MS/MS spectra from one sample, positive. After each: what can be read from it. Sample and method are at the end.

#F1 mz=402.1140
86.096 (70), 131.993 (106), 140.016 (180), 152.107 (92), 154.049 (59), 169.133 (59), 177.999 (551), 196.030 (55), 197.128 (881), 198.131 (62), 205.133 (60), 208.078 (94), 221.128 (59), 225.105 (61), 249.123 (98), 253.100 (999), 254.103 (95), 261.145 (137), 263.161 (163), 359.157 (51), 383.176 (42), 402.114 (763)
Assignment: Ranked ion formulas (unconfirmed): C16H24N3O5S2+, score 0.68. If right, neutral C16H23N3O5S2, [M+H]+. If C16H24N3O5S2+: fragments: 253.100 C12H17N2O2S+, 249.123 C13H17N2O3+, 225.105 C11H17N2OS+, 221.128 C12H17N2O2+, 208.078 C11H14NOS+, 205.133 C12H17N2O+, 197.128 C10H17N2O2+, 177.999 C5H8NO2S2+, 169.133 C9H17N2O+, 154.049 C7H8NO3+, 152.107 C9H14NO+, 140.016 C6H6NOS+, 86.096 C5H12N+. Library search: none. Retention time: 3.9 min.

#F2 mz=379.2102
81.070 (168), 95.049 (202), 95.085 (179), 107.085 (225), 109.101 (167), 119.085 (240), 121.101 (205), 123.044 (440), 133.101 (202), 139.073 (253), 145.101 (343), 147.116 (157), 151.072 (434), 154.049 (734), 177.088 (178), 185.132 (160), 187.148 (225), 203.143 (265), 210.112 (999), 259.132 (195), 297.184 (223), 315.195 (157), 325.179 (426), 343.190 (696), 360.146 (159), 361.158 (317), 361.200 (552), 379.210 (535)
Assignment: Precursor loses H2O to 361.200, 2 H2O to 343.190, 3 H2O to 325.179, CH2O2 + H2O to 315.195. By mass alone: 154.049 C7H8NO3+, 147.116 C11H15+, 145.101 C11H13+, 133.101 C10H13+, 123.044 C7H7O2+, 119.085 C9H11+, 109.101 C8H13+, 107.085 C8H11+, 95.085 C7H11+, 95.049 C6H7O+, 81.070 C6H9+. No confident formula. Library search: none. Retention time: 3.8 min.

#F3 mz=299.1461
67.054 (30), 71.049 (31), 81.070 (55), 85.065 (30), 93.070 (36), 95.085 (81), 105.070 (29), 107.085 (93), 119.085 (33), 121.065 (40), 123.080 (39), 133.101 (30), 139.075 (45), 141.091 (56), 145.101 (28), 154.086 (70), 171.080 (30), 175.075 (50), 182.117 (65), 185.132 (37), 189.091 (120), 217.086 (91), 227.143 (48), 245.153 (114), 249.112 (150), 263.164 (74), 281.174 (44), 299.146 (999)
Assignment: Ion formula C13H24NaO6+; adduct and structure open. Another ion of the same compound would help confirm this. Retention time: 3.8 min.
Peaks:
- 67.054 = C5H7+
- 71.049 = C4H7O+
- 81.070 = C6H9+
- 85.065 = C5H9O+
- 93.070 = C7H9+
- 95.085 = C7H11+
- 105.070 = C8H9+ (loss of C5H15NaO6)
- 107.085 = C8H11+ (loss of C5H13NaO6)
- 119.085 = C9H11+ (loss of C4H13NaO6)
- 121.065 = C8H9O+ (loss of C5H15NaO5)
- 123.080 = C8H11O+ (loss of C5H13NaO5)
- 133.101 = C10H13+ (loss of C3H11NaO6)
- 139.075 = C8H11O2+ (loss of C5H13NaO4)
- 141.091 = C8H13O2+ (loss of C5H11NaO4)
- 145.101 = C11H13+ (loss of C2H11NaO6)
- 171.080 = C12H11O+ (loss of CH13NaO5)
- 175.075 = C11H11O2+ (loss of C2H13NaO4)
- 189.091 = C12H13O2+ (loss of CH11NaO4)
- 299.146 = precursor

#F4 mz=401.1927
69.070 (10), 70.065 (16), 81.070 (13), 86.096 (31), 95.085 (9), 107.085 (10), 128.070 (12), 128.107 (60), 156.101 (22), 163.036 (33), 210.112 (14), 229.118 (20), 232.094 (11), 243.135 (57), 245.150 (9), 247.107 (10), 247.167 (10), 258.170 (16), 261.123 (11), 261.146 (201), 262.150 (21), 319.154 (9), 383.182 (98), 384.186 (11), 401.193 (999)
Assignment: Precursor loses H2O to 383.182. By mass alone: 156.101 C8H14NO2+, 128.107 C7H14NO+, 128.070 C6H10NO2+, 86.096 C5H12N+, 81.070 C6H9+, 70.065 C4H8N+. Often a marker: 86.096 (leucine or isoleucine immonium); isomers are possible. No confident formula. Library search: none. Retention time: 3.8 min.

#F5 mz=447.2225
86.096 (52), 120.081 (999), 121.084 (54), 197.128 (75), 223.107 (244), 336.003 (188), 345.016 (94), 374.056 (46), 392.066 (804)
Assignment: Ion C22H31N4O6+, likely [M+H]+ of C22H30N4O6; structure open. Likely class: Polypeptides. A better scan would help confirm this. Retention time: 3.9 min.
Peaks:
- 86.096 = C5H12N+
- 120.081 = C8H10N+
- 197.128 = C10H17N2O2+
- 223.107 = C11H15N2O3+

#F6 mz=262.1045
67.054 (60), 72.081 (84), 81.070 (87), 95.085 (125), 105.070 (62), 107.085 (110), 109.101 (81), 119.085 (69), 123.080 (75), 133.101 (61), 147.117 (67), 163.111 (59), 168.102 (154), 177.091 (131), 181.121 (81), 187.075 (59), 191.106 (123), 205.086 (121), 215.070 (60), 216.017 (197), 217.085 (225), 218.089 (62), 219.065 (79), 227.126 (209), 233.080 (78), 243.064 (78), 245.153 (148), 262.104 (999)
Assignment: Ion C12H17NNaO4+, likely [M+Na]+ of C12H17NO4; structure open. A better scan would help confirm this. Retention time: 3.7 min.
Ranked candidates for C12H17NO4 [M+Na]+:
- Dihydroisoflavipucine, Cc1cc2c(c(=O)[nH]1)OC(C(O)CC(C)C)O2: 14%
- none of these: 86%
Peaks:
- 67.054 = C5H7+ (loss of C7H10NNaO4)
- 72.081 = C4H10N+ (loss of C8H7NaO4)
- 81.070 = C6H9+ (loss of C6H8NNaO4)
- 95.085 = C7H11+ (loss of C5H6NNaO4)
- 105.070 = C8H9+ (loss of C4H8NNaO4)
- 107.085 = C8H11+ (loss of C4H6NNaO4)
- 109.101 = C8H13+ (loss of C4H4NNaO4)
- 119.085 = C9H11+ (loss of C3H6NNaO4)
- 123.080 = C8H11O+ (loss of C4H6NNaO3)
- 133.101 = C10H13+ (loss of C2H4NNaO4)
- 147.117 = C11H15+ (loss of CH2NNaO4)
- 163.111 = C11H15O+ (loss of CH2NNaO3)
- 168.102 = C9H14NO2+ (loss of C3H3NaO2)
- 177.091 = C11H13O2+ (loss of CH4NNaO2)
- 181.121 = C11H17O2+ (loss of CNNaO2)
- 187.075 = C12H11O2+ (loss of H6NNaO2)
- 191.106 = C12H15O2+ (loss of H2NNaO2)
- 205.086 = C12H13O3+ (loss of H4NNaO)
- 262.104 = precursor

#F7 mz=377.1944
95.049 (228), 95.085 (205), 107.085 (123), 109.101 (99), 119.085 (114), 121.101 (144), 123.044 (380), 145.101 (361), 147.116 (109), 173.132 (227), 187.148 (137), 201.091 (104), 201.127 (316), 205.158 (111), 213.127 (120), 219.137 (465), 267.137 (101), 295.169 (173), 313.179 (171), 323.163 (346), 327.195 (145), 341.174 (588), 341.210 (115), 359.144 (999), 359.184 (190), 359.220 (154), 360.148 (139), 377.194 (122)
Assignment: Ion C21H29O6+, likely [M+H]+ of C21H28O6; structure open. Retention time: 3.9 min.
Peaks:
- 95.049 = C6H7O+
- 95.085 = C7H11+
- 107.085 = C8H11+
- 109.101 = C8H13+
- 119.085 = C9H11+
- 123.044 = C7H7O2+
- 145.101 = C11H13+
- 147.116 = C11H15+
- 173.132 = C13H17+
- 187.148 = C14H19+ (loss of C7H10O6)
- 201.091 = C13H13O2+ (loss of C8H16O4)
- 201.127 = C14H17O+ (loss of C7H12O5)
- 205.158 = C14H21O+ (loss of C7H8O5)
- 213.127 = C15H17O+ (loss of C6H12O5)
- 219.137 = C14H19O2+ (loss of C7H10O4)
- 267.137 = C18H19O2+ (loss of C3H10O4)
- 295.169 = C20H23O2+ (loss of CH6O4)
- 313.179 = C20H25O3+ (loss of CH2O2 + H2O)
- 323.163 = C21H23O3+ (loss of 3 H2O)
- 341.174 = C21H25O4+ (loss of 2 H2O)
- 359.184 = C21H27O5+ (loss of H2O)
- 377.194 = precursor

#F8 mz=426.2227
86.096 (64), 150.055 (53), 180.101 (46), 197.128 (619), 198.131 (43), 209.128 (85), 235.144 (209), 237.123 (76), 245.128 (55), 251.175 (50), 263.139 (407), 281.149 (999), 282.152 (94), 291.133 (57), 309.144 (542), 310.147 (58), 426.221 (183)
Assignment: Ion formula probably C20H32N3O7+. Retention time: 3.9 min.
Peaks:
- 86.096 = C5H12N+
- 150.055 = C8H8NO2+
- 180.101 = C10H14NO2+
- 197.128 = C10H17N2O2+
- 209.128 = C11H17N2O2+
- 235.144 = C13H19N2O2+ (loss of C7H13NO5)
- 237.123 = C12H17N2O3+ (loss of C8H15NO4)
- 245.128 = C14H17N2O2+ (loss of C6H15NO5)
- 251.175 = C14H23N2O2+ (loss of C6H9NO5)
- 263.139 = C14H19N2O3+ (loss of C6H13NO4)
- 281.149 = C14H21N2O4+ (loss of C6H11NO3)
- 291.133 = C15H19N2O4+ (loss of C5H13NO3)
- 309.144 = C15H21N2O5+ (loss of C5H11NO2)
- 426.221 = precursor

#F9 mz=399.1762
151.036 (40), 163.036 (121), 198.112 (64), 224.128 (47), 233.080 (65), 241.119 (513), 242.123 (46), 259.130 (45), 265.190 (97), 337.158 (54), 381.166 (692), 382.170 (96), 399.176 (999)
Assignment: Precursor loses H2O to 381.166. No confident formula. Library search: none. Retention time: 3.9 min.

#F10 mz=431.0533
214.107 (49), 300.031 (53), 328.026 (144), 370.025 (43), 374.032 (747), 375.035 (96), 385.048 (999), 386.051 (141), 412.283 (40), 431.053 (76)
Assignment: Ion C19H15N2O8S+, likely [M+H]+ of C19H14N2O8S; structure open. Retention time: 3.8 min.
Peaks:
- 300.031 = C15H10NO4S+ (loss of C4H5NO4)
- 328.026 = C16H10NO5S+ (loss of C3H5NO3)
- 374.032 = C17H12NO7S+ (loss of C2H3NO)
- 385.048 = C18H13N2O6S+ (loss of CH2O2)
- 431.053 = precursor

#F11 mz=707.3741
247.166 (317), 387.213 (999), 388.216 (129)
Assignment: Ranked ion formulas (unconfirmed): C39H56NaO10+, score 0.54. If right, neutral C39H56O10, [M+Na]+. If C39H56NaO10+: assigned ions: 387.213 C21H32NaO5+, 247.166 C14H24NaO2+. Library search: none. Retention time: 3.9 min.

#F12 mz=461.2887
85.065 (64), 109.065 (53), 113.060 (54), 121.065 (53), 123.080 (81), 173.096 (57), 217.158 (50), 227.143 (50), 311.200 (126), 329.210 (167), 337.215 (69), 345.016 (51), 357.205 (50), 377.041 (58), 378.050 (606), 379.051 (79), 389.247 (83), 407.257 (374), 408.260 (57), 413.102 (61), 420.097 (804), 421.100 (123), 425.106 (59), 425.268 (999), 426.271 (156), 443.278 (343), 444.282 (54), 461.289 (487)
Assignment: Ion C27H41O6+, likely [M+H]+ of C27H40O6; structure open. Retention time: 3.8 min.
Peaks:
- 85.065 = C5H9O+
- 109.065 = C7H9O+
- 113.060 = C6H9O2+
- 121.065 = C8H9O+
- 123.080 = C8H11O+
- 173.096 = C12H13O+
- 217.158 = C15H21O+
- 227.143 = C16H19O+
- 311.200 = C21H27O2+ (loss of C6H14O4)
- 329.210 = C21H29O3+ (loss of C6H12O3)
- 357.205 = C22H29O4+ (loss of C5H12O2)
- 389.247 = C27H33O2+ (loss of H8O4)
- 407.257 = C27H35O3+ (loss of 3 H2O)
- 425.268 = C27H37O4+ (loss of 2 H2O)
- 443.278 = C27H39O5+ (loss of H2O)
- 461.289 = precursor

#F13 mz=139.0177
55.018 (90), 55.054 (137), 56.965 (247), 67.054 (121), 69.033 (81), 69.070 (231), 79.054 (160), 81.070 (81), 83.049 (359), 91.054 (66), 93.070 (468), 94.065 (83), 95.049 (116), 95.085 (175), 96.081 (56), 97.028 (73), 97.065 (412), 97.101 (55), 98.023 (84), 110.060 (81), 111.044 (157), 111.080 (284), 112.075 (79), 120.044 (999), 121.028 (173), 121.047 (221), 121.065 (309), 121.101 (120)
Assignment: Probably not a sample metabolite as such: calcium adduct ion, CaC4H7N2O+. A better scan would help confirm this. Retention time: 3.8 min.

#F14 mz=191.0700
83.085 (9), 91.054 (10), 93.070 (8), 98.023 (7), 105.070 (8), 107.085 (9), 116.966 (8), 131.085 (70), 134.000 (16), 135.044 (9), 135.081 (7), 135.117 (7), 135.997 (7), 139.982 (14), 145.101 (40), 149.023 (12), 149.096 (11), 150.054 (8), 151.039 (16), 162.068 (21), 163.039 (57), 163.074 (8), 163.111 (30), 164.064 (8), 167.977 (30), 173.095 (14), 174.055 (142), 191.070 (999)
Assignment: Ion formula C11H11O3+; adduct and structure open. May be an in-source fragment. Retention time: 3.9 min.

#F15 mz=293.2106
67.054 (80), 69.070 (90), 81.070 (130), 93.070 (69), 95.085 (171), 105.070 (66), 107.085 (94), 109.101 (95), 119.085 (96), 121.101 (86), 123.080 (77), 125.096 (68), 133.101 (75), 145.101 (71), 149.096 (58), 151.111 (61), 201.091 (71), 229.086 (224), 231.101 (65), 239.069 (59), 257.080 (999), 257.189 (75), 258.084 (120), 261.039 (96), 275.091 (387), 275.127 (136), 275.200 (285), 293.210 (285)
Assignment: Ion formula C18H29O3+; adduct and structure open. Much of the strong signal is not assigned to this ion. Retention time: 3.8 min.

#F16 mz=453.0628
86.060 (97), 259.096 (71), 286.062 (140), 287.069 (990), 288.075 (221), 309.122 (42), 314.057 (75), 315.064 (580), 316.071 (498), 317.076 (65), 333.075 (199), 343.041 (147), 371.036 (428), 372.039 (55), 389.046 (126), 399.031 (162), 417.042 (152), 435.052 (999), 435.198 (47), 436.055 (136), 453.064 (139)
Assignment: Ion C23H17O8S+, likely [M+H]+ of C23H16O8S; structure open. Retention time: 3.9 min.
Peaks:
- 286.062 = C19H10O3+•
- 287.069 = C19H11O3+ (loss of C4H6O5S)
- 315.064 = C20H11O4+ (loss of C3H6O4S)
- 316.071 = C20H12O4+•
- 333.075 = C20H13O5+ (loss of C3H4O3S)
- 343.041 = C21H11O3S+ (loss of C2H6O5)
- 389.046 = C22H13O5S+ (loss of CH2O2 + H2O)
- 417.042 = C23H13O6S+ (loss of 2 H2O)
- 435.052 = C23H15O7S+ (loss of H2O)
- 453.064 = precursor

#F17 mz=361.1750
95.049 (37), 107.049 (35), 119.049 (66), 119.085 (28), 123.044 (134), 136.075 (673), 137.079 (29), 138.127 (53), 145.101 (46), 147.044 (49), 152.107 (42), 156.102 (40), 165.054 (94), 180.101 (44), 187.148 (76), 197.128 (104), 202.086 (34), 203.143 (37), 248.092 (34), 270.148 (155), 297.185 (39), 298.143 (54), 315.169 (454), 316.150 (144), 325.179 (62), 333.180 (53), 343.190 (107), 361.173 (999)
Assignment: Ion formula probably C19H25N2O5+. Retention time: 3.8 min.
Peaks:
- 95.049 = C6H7O+
- 107.049 = C7H7O+
- 119.049 = C8H7O+
- 119.085 = C9H11+
- 123.044 = C7H7O2+
- 136.075 = C8H10NO+
- 138.127 = C9H16N+
- 145.101 = C11H13+
- 147.044 = C9H7O2+
- 152.107 = C9H14NO+
- 156.102 = C8H14NO2+
- 165.054 = C9H9O3+ (loss of C10H16N2O2)
- 180.101 = C10H14NO2+ (loss of C9H11NO3)
- 187.148 = C14H19+ (loss of C5H6N2O5)
- 197.128 = C10H17N2O2+ (loss of C9H8O3)
- 202.086 = C12H12NO2+ (loss of C7H13NO3)
- 203.143 = C14H19O+ (loss of C5H6N2O4)
- 248.092 = C13H14NO4+ (loss of C6H11NO)
- 270.148 = C17H20NO2+ (loss of C2H5NO3)
- 298.143 = C18H20NO3+ (loss of CH5NO2)
- 315.169 = C18H23N2O3+ (loss of CH2O2)
- 333.180 = C18H25N2O4+ (loss of CO)
- 361.173 = precursor

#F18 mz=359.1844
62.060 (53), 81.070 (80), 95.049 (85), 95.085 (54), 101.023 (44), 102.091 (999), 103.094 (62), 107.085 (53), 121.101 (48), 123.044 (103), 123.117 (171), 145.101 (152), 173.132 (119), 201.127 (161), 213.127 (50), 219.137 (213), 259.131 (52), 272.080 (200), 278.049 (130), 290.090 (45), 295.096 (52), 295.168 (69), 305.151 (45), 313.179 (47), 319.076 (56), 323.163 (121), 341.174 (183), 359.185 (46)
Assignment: Ion formula probably C21H27O5+. Retention time: 3.9 min.

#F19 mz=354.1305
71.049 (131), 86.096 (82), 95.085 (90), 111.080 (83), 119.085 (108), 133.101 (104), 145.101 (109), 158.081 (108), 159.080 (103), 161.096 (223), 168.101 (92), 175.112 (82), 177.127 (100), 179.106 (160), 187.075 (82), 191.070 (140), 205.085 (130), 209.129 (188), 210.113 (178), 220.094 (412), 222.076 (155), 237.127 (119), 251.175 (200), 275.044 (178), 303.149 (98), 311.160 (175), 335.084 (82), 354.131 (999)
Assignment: Ion formula probably C18H21NNaO5+. Retention time: 3.8 min.
Peaks:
- 71.049 = C4H7O+
- 86.096 = C5H12N+
- 95.085 = C7H11+
- 111.080 = C7H11O+
- 119.085 = C9H11+
- 133.101 = C10H13+
- 145.101 = C11H13+
- 158.081 = C7H12NO3+ (loss of C11H9NaO2)
- 159.080 = C11H11O+ (loss of C7H10NNaO4)
- 161.096 = C11H13O+ (loss of C7H8NNaO4)
- 168.101 = C9H14NO2+ (loss of C9H7NaO3)
- 175.112 = C12H15O+ (loss of C6H6NNaO4)
- 177.127 = C12H17O+ (loss of C6H4NNaO4)
- 179.106 = C11H15O2+ (loss of C7H6NNaO3)
- 187.075 = C12H11O2+ (loss of C6H10NNaO3)
- 191.070 = C11H11O3+ (loss of C7H10NNaO2)
- 205.085 = C12H13O3+ (loss of C6H8NNaO2)
- 210.113 = C11H16NO3+ (loss of C7H5NaO2)
- 220.094 = C10H15NNaO3+ (loss of C8H6O2)
- 222.076 = C11H12NO4+ (loss of C7H9NaO)
- 237.127 = C17H17O+ (loss of CH4NNaO4)
- 354.131 = precursor

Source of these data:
Source: Alternaria
Instrument: Q Exactive
Time: 3 weeks
Method: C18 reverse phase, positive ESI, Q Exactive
Extract: ethyl acetate
Material: fungal culture extract
Project: Chemical and Genetic Fungal Diversity
